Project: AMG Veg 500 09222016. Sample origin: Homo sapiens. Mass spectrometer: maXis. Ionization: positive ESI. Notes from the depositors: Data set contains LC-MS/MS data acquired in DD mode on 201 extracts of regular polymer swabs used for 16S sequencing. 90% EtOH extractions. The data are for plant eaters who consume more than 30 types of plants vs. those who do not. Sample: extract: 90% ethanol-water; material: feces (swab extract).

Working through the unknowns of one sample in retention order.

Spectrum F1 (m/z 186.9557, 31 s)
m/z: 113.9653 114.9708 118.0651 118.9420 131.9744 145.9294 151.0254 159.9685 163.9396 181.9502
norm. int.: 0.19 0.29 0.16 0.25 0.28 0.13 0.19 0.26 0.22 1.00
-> Likely inorganic or metal-containing ion. (p = 0.65)

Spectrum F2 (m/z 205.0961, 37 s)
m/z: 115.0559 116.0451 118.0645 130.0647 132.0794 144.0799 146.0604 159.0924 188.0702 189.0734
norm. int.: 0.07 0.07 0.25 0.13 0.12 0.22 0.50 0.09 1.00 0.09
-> Precursor loses NH3 to 188.0702, C2H5NO2 to 130.0647. Likely Tryptophan, NC(Cc1c[nH]c2ccccc12)C(=O)O (C11H12N2O2, [M+H]+). Likely class: Indoles and derivatives. A better scan would help confirm this. (p = 0.79).
Ranked candidates for C11H12N2O2 [M+H]+: Tryptophan, NC(Cc1c[nH]c2ccccc12)C(=O)O (0.79) | none of these (0.21)

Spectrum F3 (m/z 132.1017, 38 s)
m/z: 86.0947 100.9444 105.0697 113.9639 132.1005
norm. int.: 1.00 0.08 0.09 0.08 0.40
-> Composition C6H14NO2+; not identified further.

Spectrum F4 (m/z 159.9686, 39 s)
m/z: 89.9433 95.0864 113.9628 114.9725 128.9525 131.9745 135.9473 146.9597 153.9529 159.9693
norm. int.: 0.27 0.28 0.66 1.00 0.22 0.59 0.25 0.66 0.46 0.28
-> Likely inorganic or metal-containing ion. (p = 0.80)

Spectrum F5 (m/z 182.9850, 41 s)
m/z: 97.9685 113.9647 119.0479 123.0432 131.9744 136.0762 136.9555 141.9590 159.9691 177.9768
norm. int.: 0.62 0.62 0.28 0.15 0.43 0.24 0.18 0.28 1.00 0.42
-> Likely inorganic or metal-containing ion. (p = 0.80)

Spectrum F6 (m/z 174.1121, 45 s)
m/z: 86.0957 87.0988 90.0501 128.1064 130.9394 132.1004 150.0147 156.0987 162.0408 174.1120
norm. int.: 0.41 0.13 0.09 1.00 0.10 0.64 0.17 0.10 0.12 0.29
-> Precursor loses C2H2O to 132.1004, CH2O2 to 128.1064. C8H16NO3+; most likely C8H15NO3 as [M+H]+. No structure assigned. Likely class: Carboxylic acids and derivatives. A better scan would help confirm this. (p = 0.93).
Ranked candidates for C8H15NO3 [M+H]+: N-acetyl-l-leucine, CC(=O)NC(CC(C)C)C(=O)O (0.17) | N-Acetyl-allo-isoleucine, CCC(C)C(NC(C)=O)C(=O)O (0.11) | N-acetyl-d-norleucine, CCCCC(NC(C)=O)C(=O)O (0.09) | none of these (0.63)

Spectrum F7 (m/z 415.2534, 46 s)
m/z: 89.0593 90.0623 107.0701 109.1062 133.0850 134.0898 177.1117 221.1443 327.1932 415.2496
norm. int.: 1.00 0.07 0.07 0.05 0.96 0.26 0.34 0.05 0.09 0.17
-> Likely Nonaethylene glycol, OCCOCCOCCOCCOCCOCCOCCOCCOCCO (C18H38O10, [M+H]+). A better scan would help confirm this. (p = 0.77).
Ranked candidates for C18H38O10 [M+H]+: Nonaethylene glycol, OCCOCCOCCOCCOCCOCCOCCOCCOCCO (0.77) | OCCOCCOCCOCC(COCCO)COCCOCCOCCO (0.03) | none of these (0.20)

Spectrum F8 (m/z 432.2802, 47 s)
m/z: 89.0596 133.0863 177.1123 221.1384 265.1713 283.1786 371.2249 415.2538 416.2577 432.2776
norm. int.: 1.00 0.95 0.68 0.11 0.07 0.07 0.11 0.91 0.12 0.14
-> Precursor loses NH3 to 415.2538. Likely Nonaethylene glycol, OCCOCCOCCOCCOCCOCCOCCOCCOCCO (C18H38O10, [M+NH4]+). Likely class: Organooxygen compounds. (p = 0.85).
Ranked candidates for C18H38O10 [M+NH4]+: Nonaethylene glycol, OCCOCCOCCOCCOCCOCCOCCOCCOCCO (0.85) | none of these (0.15)

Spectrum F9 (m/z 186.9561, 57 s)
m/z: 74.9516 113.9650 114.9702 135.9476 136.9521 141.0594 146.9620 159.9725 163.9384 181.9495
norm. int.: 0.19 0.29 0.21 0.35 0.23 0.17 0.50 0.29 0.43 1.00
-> Likely inorganic or metal-containing ion. (p = 0.65)

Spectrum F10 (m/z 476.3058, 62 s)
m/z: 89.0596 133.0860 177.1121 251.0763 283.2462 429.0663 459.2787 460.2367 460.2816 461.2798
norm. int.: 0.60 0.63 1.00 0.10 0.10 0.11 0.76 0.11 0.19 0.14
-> Precursor loses NH3 to 459.2787. Likely decaethylene glycol, OCCOCCOCCOCCOCCOCCOCCOCCOCCOCCO (C20H42O11, [M+NH4]+). Likely class: Organooxygen compounds. (p = 0.85).
Ranked candidates for C20H42O11 [M+NH4]+: decaethylene glycol, OCCOCCOCCOCCOCCOCCOCCOCCOCCOCCO (0.85) | none of these (0.15)

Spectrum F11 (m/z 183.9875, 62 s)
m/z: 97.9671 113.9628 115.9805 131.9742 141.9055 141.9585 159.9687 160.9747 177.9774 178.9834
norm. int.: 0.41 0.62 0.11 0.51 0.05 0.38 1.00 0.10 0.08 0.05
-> Likely inorganic or metal-containing ion. (p = 0.80)

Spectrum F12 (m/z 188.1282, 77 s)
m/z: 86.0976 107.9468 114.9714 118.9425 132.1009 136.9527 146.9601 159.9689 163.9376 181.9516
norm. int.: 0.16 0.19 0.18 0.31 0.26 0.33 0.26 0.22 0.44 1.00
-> C9H18NO3+; most likely C9H17NO3 as [M+H]+. No structure assigned. Much of the strong signal is not assigned to this ion.

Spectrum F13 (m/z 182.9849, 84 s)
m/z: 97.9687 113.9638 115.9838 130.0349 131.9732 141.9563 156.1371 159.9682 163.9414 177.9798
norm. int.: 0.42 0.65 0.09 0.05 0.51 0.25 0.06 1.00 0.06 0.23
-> Likely inorganic or metal-containing ion. (p = 0.80)

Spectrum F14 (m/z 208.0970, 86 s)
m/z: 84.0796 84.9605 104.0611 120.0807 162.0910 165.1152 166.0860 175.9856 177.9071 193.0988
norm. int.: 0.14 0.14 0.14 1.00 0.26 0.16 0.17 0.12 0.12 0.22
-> Precursor loses C2H2O to 166.0860, CH2O2 to 162.0910. C11H14NO3+; most likely C11H13NO3 as [M+H]+. No structure assigned. A better scan would help confirm this. (p = 0.77).
Ranked candidates for C11H13NO3 [M+H]+: N-acetylphenylalanine, CC(=O)NC(Cc1ccccc1)C(=O)O (0.18) | none of these (0.82)

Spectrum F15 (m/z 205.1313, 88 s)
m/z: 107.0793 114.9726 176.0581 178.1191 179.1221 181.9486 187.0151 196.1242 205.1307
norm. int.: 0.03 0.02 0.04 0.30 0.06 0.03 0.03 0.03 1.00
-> Precursor loses HCN to 178.1191. C10H18N2NaO+; most likely C10H18N2O as [M+Na]+. No structure assigned. Another ion of the same compound would help confirm this. (p = 0.86)
